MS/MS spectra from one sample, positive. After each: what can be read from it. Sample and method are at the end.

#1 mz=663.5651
217.195 8 C16H25+
235.206 21 C16H27O+
331.276 11
339.301 13 C20H39N2O2+
349.287 79
350.285 19 C25H36N+
351.294 8
367.296 40 C21H39N2O3+
368.280 11 C21H38NO4+
383.327 7 C22H43N2O3+
385.306 100 C21H41N2O4+
386.296 11
403.315 27 C21H43N2O5+
433.342 10 C26H45N2O3+
549.453 12
646.498 9
650.539 7
661.637 8
Result: Ion formula probably C40H75N2O5+. A better scan would help confirm this. Estimated probability 0.60. RT 678 s.

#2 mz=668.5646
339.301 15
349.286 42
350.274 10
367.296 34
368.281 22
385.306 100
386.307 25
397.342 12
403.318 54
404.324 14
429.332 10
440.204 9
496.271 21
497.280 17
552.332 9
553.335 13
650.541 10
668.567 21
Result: Ion formula probably C39H75N2O6+. The selected precursor is its M+1 isotope peak. Estimated probability 0.60. RT 681 s.

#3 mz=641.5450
339.302 20 C20H39N2O2+
340.298 13 C24H38N+
349.283 51 C21H37N2O2+
350.277 14
365.314 10
367.298 41
368.277 35
371.329 20
383.323 20
385.305 100 C21H41N2O4+
386.303 28
401.337 9 C22H45N2O4+
403.316 44 C21H43N2O5+
404.315 11
623.532 11 C37H71N2O5+ (loss of H2O)
624.520 9 C37H70NO6+ (loss of NH3)
639.567 9
641.548 24 C37H73N2O6+ precursor
Result: Ion C37H73N2O6+, likely [M+H]+ of C37H72N2O6; structure open. Estimated probability 0.84. RT 682 s.

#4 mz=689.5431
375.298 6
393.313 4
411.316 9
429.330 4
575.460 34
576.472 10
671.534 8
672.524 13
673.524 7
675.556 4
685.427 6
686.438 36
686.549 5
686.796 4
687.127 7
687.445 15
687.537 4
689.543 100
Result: Ion formula probably C39H74N2NaO6+. Another ion of the same compound would help confirm this. RT 690 s.

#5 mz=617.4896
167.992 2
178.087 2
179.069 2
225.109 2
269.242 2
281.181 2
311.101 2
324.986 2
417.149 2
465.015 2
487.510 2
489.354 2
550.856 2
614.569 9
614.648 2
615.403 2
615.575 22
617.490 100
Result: Ion formula probably C40H66NaO3+. Another ion of the same compound would help confirm this. RT 691 s.

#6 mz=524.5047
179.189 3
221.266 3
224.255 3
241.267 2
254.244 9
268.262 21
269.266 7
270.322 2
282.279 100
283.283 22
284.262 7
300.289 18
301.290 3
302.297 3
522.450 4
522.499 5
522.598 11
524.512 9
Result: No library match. Candidate ion formulas, none certain: C33H66NO3+ (34% of fragment height). RT 692 s.

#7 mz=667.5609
265.251 8 C18H33O+
339.303 17 C25H39+
349.283 44 C21H37N2O2+
350.278 19
367.295 48 C21H39N2O3+
368.280 37 C21H38NO4+
369.282 7
385.304 100 C21H41N2O4+
386.302 22
397.342 24 C23H45N2O3+
403.317 52 C21H43N2O5+
404.318 20
411.327 14
429.330 10 C23H45N2O5+
631.540 7 C39H71N2O4+ (loss of 2 H2O)
649.554 9
650.536 14 C39H72NO6+ (loss of NH3)
667.561 73 C39H75N2O6+ precursor
Result: Ion C39H75N2O6+, likely [M+H]+ of C39H74N2O6; structure open. Estimated probability 0.85. RT 693 s.

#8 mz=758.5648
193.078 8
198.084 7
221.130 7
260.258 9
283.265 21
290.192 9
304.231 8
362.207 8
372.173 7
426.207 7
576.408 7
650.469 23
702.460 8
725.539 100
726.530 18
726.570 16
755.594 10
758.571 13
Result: Ion formula probably C42H81NO8P+. A better scan would help confirm this. RT 711 s.

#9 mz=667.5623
219.174 33 C15H23O+
245.095 18
265.249 11
339.302 16
349.285 50 C21H37N2O2+
350.287 15
367.296 42 C21H39N2O3+
368.281 34
371.293 13
385.306 100 C21H41N2O4+
386.304 22
397.341 26 C23H45N2O3+
403.318 57 C21H43N2O5+
413.275 18 C22H39NO6+•
483.267 23
649.545 12
650.547 13
667.561 72 C39H75N2O6+ precursor
Result: Ion C39H75N2O6+, likely [M+H]+ of C39H74N2O6; structure open. Estimated probability 0.81. RT 723 s.

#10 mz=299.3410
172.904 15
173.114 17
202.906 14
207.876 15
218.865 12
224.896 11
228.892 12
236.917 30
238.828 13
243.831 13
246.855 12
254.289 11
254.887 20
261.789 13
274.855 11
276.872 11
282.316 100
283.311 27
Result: Ion formula probably C19H43N2+. Much of the strong signal is not assigned to this ion. RT 739 s.

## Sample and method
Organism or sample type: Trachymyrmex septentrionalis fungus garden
Acquired on: maXis
Study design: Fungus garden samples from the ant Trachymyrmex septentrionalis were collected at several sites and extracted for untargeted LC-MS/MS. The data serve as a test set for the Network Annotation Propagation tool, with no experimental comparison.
Extract: dichloromethane/methanol
Method: C18 reversed phase, ESI, maXis Q-TOF
Material: fungus garden
Title: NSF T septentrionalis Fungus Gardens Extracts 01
